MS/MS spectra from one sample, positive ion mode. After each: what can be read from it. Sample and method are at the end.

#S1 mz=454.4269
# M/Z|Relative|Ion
270.3174|9999|C18H40N+
138.1271|9789|C9H16N+
166.1224|9198|C10H16NO+
408.4185|4484|C27H54NO+ (CH2O2 lost)
184.1347|4243|C10H18NO2+
167.1280|2651|
268.3021|2490|C18H38N+
436.4169|2049|C28H54NO2+ (H2O lost)
409.4232|1448|
121.1017|1421|C9H13+
271.3230|1251|
437.4200|778|
139.1114|744|C9H15O+
95.0875|717|
439.3569|684|
137.1307|663|
71.0858|656|C5H11+
184.8910|656|
131.0839|589|
85.1017|561|C6H13+
410.4203|555|
193.0859|534|
Tentatively 10-(octadecylamino)-10-oxodecanoic acid, CCCCCCCCCCCCCCCCCCNC(=O)CCCCCCCCC(=O)O or a related isomer (C28H55NO3, [M+H]+). Retention 7.9 min.
Ranked candidates for C28H55NO3 [M+H]+: 0.68 10-(octadecylamino)-10-oxodecanoic acid, CCCCCCCCCCCCCCCCCCNC(=O)CCCCCCCCC(=O)O | 0.32 something else

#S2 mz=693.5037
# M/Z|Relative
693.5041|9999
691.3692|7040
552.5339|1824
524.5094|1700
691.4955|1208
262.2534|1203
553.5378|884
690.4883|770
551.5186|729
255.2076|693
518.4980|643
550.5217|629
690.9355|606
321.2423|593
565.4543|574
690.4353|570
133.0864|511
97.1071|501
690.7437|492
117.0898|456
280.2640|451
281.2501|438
Tentative composition C42H70NaO6+. This scan alone may not settle the call. Retention 8.4 min.

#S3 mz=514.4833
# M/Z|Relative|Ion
496.4713|9999|C31H62NO3+ (H2O lost)
242.2480|8012|C15H32NO+
224.2367|7157|C15H30N+
497.4746|4775|
225.2415|1509|
478.4625|1474|C31H60NO2+ (2 H2O lost)
212.2345|1395|
272.2574|1187|C16H34NO2+
498.4817|1130|
151.0774|951|
260.2574|940|C15H34NO2+
254.2468|671|C16H32NO+
339.2960|660|
243.2499|618|
81.0686|599|C6H9+
121.1019|584|C9H13+
95.0850|576|C7H11+
198.9754|519|
511.4133|410|
283.2648|394|
123.0387|379|
479.4715|379|
Tentatively the lipid Cer 31:0;O3 (C31H63NO4, [M+H]+). Retention 8.5 min.

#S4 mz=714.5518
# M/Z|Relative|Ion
262.2538|9999|C18H32N+
516.4775|2118|C34H62NO2+
263.2562|1882|
534.4873|1523|C34H64NO3+
250.2521|1138|C17H32N+
280.2629|1015|C18H34NO+
517.4809|967|
518.4899|812|C34H64NO2+
504.4768|660|C33H62NO2+
264.2678|654|C18H34N+
535.4919|640|
696.5380|553|C40H74NO8+ (H2O lost)
245.2271|544|C18H29+
272.2611|370|
233.2242|355|
697.5398|349|
536.5091|310|
414.2958|276|
633.4484|237|
121.1026|232|
265.2717|230|
505.4742|208|
Tentatively the lipid HexCer 34:2;O3 (C40H75NO9, [M+H]+). Retention 8.1 min.

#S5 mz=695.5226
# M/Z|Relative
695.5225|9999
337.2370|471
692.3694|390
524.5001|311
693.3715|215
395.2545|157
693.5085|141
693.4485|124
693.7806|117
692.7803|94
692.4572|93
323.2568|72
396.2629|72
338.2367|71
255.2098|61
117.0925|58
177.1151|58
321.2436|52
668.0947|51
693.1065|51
Tentative composition C42H72NaO6+. This scan alone may not settle the call. Retention 8.3 min.

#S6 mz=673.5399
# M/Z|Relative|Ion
357.2779|9999|C24H37O2+
358.2828|3220|
671.4904|1295|
339.2686|1191|C24H35O+
263.2373|710|C18H31O+
221.1529|696|C14H21O2+
163.1492|642|C12H19+
275.2013|632|C18H27O2+
149.1334|627|C11H17+
261.1848|609|C17H25O2+
215.1793|607|C16H23+
109.1030|599|
161.1302|597|
95.0860|594|C7H11+
175.1466|588|
247.1687|580|C16H23O2+
245.2273|551|C18H29+
321.2557|541|C24H33+
279.2301|539|C18H31O2+
135.1186|483|
229.1934|466|C17H25+
355.2637|437|C24H35O2+
[M+H]+ of C42H72O6; probably CCCCCCCCC=CCCCCCCCC(=O)OC1CCC2(C)C(C1)CC(O)C1C2CC(O)C2(C)C(C(C)CCC(=O)O)CCC12 or a near isomer. Retention 8.2 min.

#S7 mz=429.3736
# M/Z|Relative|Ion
429.3732|9999|precursor
411.3652|1809|C29H47O+ (H2O lost)
159.1164|1302|C12H15+
412.3656|1293|
175.1115|1240|C12H15O+
95.0864|1037|C7H11+
135.1163|964|C10H15+
133.1021|936|C10H13+
109.1023|810|C8H13+
145.0996|772|
157.1020|758|C12H13+
229.1580|734|C16H21O+
394.3589|712|
81.0702|709|C6H9+
393.3498|699|C29H45+ (2 H2O lost)
149.0966|608|C10H13O+
107.0858|590|C8H11+
105.0691|587|C8H9+
147.1182|569|C11H15+
161.1322|559|C12H17+
184.8865|559|
163.1109|555|C11H15O+
C29H49O2+; most likely C29H48O2 as [M+H]+. No structure assigned. Retention 8.1 min.
Ranked candidates for C29H48O2 [M+H]+: 0.24 CCC(CCC(C)C1CCC2C3C(=O)C=C4CC(O)CCC4(C)C3CCC12C)C(C)C | 0.10 6alpha-hydroxystigmast-4-en-3-one, CCC(CCC(C)C1CCC2C3CC(O)C4=CC(=O)CCC4(C)C3CCC12C)C(C)C | 0.05 CCC(CCC(C)C1CCC2C3C(C=O)=C4CC(O)CCC4(C)C3CCC12C)C(C)C | 0.61 something else

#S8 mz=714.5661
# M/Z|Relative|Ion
414.2990|9999|C26H40NO3+
712.7983|5439|
339.2697|4055|C24H35O+
415.3026|3149|
321.2568|2988|C24H33+
712.4607|2387|
633.4564|1842|
147.1180|1776|C11H15+
538.5170|1720|C34H68NO3+
201.1628|1697|C15H21+
175.1479|1664|C13H19+
149.1315|1636|C11H17+
161.1330|1621|C12H17+
340.2725|1362|
322.2640|1354|
215.1810|1273|C16H23+
712.1270|1208|
556.5282|1180|C34H70NO4+
158.0825|1081|C7H12NO3+
536.5031|1029|C34H66NO3+
211.1505|954|
416.3093|945|
C44H76NO6+; most likely C44H75NO6 as [M+H]+. No structure assigned. Likely class: Steroids and steroid derivatives. Retention 8.3 min.
Ranked candidates for C44H75NO6 [M+H]+: 0.08 CCCCCCCCC=CCCCCCCCC(=O)OC1CCC2(C)C(C1)CC(O)C1C2CCC2(C)C(C(C)CCC(=O)NCC(=O)O)CCC12 (in silico) | 0.03 CCCCCCCCC=CCCCCCCCC(=O)OC1CCC2(C)C(CCC3C2CC(O)C2(C)C(C(C)CCC(=O)NCC(=O)O)CCC32)C1 (in silico) | 0.89 something else

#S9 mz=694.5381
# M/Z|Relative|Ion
414.2980|9999|C26H40NO3+
321.2428|4140|C20H33O3+
552.5337|3640|
415.3022|3591|
339.2670|3562|C24H35O+
215.1789|2236|C16H23+
201.1629|1760|C15H21+
553.5371|1648|
158.0819|1593|C7H12NO3+
340.2693|1081|
691.4745|956|
550.5231|890|
322.2474|868|
175.1470|799|C13H19+
161.1338|743|C12H17+
147.1175|721|C11H15+
243.2096|699|C18H27+
524.5029|676|C33H66NO3+
306.2055|583|C18H28NO3+
252.1594|533|C14H22NO3+
121.1003|532|C9H13+
202.1671|519|
Tentative composition C44H72NO5+. Retention 8.6 min.

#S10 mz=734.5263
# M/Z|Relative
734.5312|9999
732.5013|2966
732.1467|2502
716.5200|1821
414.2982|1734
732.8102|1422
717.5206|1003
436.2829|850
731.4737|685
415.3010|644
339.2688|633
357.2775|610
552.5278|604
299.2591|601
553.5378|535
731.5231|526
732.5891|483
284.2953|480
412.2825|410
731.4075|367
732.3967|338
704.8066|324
Tentative composition C44H73NNaO6+. This scan alone may not settle the call. Retention 8.6 min.

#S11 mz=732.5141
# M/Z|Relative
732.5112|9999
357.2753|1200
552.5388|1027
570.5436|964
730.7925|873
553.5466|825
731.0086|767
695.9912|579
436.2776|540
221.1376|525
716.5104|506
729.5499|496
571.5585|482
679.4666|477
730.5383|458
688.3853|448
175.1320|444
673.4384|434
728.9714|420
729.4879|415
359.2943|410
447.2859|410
Tentative composition C39H75NO9P+. This scan alone may not settle the call. Retention 8.6 min.

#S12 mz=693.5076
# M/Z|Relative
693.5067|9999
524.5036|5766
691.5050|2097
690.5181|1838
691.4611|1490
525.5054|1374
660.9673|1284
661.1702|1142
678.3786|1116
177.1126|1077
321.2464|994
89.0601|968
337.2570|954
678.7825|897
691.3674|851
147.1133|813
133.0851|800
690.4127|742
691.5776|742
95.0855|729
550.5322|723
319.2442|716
The ion is C42H70NaO6+. Another ion of the same compound would help confirm this. Retention 8.0 min.

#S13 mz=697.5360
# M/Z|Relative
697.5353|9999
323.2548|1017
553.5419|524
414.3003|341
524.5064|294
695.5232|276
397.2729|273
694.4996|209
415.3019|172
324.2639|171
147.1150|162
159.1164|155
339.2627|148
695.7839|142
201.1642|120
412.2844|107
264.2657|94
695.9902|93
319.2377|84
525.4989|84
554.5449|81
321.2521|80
Tentative composition C44H73O6+. This scan alone may not settle the call. Retention 8.6 min.

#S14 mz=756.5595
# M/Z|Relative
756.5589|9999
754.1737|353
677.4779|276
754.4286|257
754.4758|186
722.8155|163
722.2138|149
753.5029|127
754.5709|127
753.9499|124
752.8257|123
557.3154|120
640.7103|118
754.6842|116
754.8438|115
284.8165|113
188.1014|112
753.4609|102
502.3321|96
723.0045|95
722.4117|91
The ion is C40H79NNaO10+. Another ion of the same compound would help confirm this. Retention 8.1 min.

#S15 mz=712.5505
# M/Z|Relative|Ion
414.3017|9999|C26H40NO3+
536.5051|5024|C34H66NO3+
339.2684|3437|C24H35O+
415.3024|2732|
416.3127|2219|
321.2585|2004|C24H33+
282.2816|1616|C18H36NO+
215.1803|1512|C16H23+
554.5081|1492|
709.1739|1437|
537.5084|1354|
149.1344|1337|
161.1318|1087|C12H17+
633.4522|1077|
710.1661|1069|
304.1901|1042|C18H26NO3+
341.2819|938|C24H37O+
229.1590|851|C16H21O+
340.2738|848|
538.5162|824|C34H68NO3+
201.1637|692|C15H21+
135.1147|689|
Tentatively CCCCCC=CCC=CCCCCCCCC(=O)OC1CCC2(C)C(CCC3C2CC(O)C2(C)C(C(C)CCC(=O)NCC(=O)O)CCC32)C1 or a related isomer (C44H73NO6, [M+H]+). This scan alone may not settle the call. Retention 8.3 min.
Ranked candidates for C44H73NO6 [M+H]+: 0.31 CCCCCC=CCC=CCCCCCCCC(=O)OC1CCC2(C)C(CCC3C2CC(O)C2(C)C(C(C)CCC(=O)NCC(=O)O)CCC32)C1 | 0.03 CCCCCC=CCC=CCCCCCCCC(=O)OC1CCC2(C)C(C1)CC(O)C1C2CCC2(C)C(C(C)CCC(=O)NCC(=O)O)CCC12 (in silico) | 0.66 something else

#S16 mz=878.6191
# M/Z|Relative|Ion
264.2689|9999|C18H34N+
536.5038|8813|C34H66NO3+
518.4941|6518|C34H64NO2+
537.5066|3728|
506.4958|2583|C33H64NO2+
860.6066|2085|C46H86NO13+ (H2O lost)
519.4951|2036|
252.2698|1953|C17H34N+
265.2735|1883|
282.2787|1587|C18H36NO+
520.5055|1333|C34H66NO2+
861.6138|1289|
507.4965|915|
538.5099|814|
272.2590|804|C16H34NO2+
247.2435|486|C18H31+
521.5137|393|
698.5558|323|
253.2716|265|
266.2779|256|
283.2851|235|
875.5537|215|
Tentatively the lipid Hex2Cer 34:1;O3 (C46H87NO14, [M+H]+). Retention 8.1 min.

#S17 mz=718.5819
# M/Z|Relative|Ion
536.5021|9999|C34H66NO3+
538.5170|4055|C34H68NO3+
282.2808|3852|C18H36NO+
537.5078|3401|
554.5170|3359|C34H68NO4+
272.2603|1784|C16H34NO2+
539.5253|1611|
556.5305|1460|C34H70NO4+
520.5090|1402|C34H66NO2+
264.2682|1371|C18H34N+
518.4946|1302|
555.5197|1261|
247.2395|1052|
265.2683|958|
283.2820|931|
300.2893|816|C18H38NO2+
306.2826|764|
117.0898|743|C6H13O2+
195.0031|732|
715.5187|675|
416.3220|649|
698.4773|638|
C40H80NO9+; most likely C40H79NO9 as [M+H]+. No structure assigned. Retention 8.4 min.
Ranked candidates for C40H79NO9 [M+H]+: 0.07 CCCCCCCCCCCCCCC(O)C(=O)NC(COC1OC(C)C(O)C(O)C1O)C(O)C(O)CCCCCCCCCCCCCC (in silico) | 0.93 something else

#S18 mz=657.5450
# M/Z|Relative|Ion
357.2791|9999|C24H37O2+
358.2820|2445|
655.4870|1517|
655.4219|1011|
265.2543|878|C18H33O+
655.9203|808|
201.1637|690|C15H21+
149.1326|619|C11H17+
215.1803|602|C16H23+
654.4280|586|
654.0953|561|
135.1148|516|
243.2095|474|C18H27+
175.1466|453|
655.1028|447|
147.1168|441|C11H15+
283.2624|440|C18H35O2+
247.1701|426|C16H23O2+
249.1841|376|
261.1876|355|
275.2009|355|
654.7642|334|
C42H73O5+; most likely C42H72O5 as [M+H]+. No structure assigned. Likely class: Steroids and steroid derivatives. Retention 8.4 min.
Ranked candidates for C42H72O5 [M+H]+: 0.30 CCCCCCCCC=CCCCCCCCC(=O)OC1CCC2(C)C(CCC3C2CC(O)C2(C)C(C(C)CCC(=O)O)CCC32)C1 | 0.07 CCCCCCCCC=CCCCCCCCC(=O)OC1CCC2(C)C(C1)CC(O)C1C2CCC2(C)C(C(C)CCC(=O)O)CCC12 (in silico) | 0.63 something else

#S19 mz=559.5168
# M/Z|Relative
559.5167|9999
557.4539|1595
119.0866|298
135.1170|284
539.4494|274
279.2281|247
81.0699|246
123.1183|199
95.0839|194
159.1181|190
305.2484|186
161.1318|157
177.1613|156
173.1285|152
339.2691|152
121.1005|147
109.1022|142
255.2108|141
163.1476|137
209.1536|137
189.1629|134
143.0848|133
The ion is C34H68N2NaO2+. Another ion of the same compound would help confirm this. Retention 7.9 min.

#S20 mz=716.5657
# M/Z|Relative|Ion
264.2683|9999|C18H34N+
518.4923|2381|C34H64NO2+
252.2686|2319|C17H34N+
265.2722|2080|
536.5035|1299|C34H66NO3+
282.2791|1196|C18H36NO+
519.4962|1142|
506.4926|881|C33H64NO2+
537.5056|590|
698.5554|538|C40H76NO8+ (H2O lost)
520.5065|492|C34H66NO2+
272.2585|465|C16H34NO2+
253.2723|442|
507.4946|410|
699.5571|302|
266.2793|245|
283.2828|232|
254.2483|178|
414.2996|171|
521.5120|154|
247.2409|149|
121.1017|108|
Likely the lipid HexCer 34:1;O3 (C40H77NO9, [M+H]+). Retention 8.5 min.

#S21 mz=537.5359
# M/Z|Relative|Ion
282.2800|9999|C18H36NO+
283.2827|2043|
299.3065|1793|C18H39N2O+
281.2960|1584|C18H37N2+
300.3099|402|
537.5355|231|precursor
495.2991|194|
284.2860|192|
310.3121|183|
254.2488|158|
Tentatively N-[2-(hexadecanoylamino)ethyl]hexadecanamide, CCCCCCCCCCCCCCCC(=O)NCCNC(=O)CCCCCCCCCCCCCCC or a related isomer (C34H68N2O2, [M+H]+). Likely class: Fatty Acyls. Retention 7.9 min.
Ranked candidates for C34H68N2O2 [M+H]+: 0.68 N-[2-(hexadecanoylamino)ethyl]hexadecanamide, CCCCCCCCCCCCCCCC(=O)NCCNC(=O)CCCCCCCCCCCCCCC | 0.32 something else

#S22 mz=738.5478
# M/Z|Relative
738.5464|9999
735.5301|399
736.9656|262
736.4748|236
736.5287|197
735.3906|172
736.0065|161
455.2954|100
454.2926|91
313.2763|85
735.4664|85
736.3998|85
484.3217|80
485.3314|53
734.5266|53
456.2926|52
The ion is C40H77NNaO9+. Another ion of the same compound would help confirm this. Retention 8.5 min.

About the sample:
Sample metadata: a blank or control run
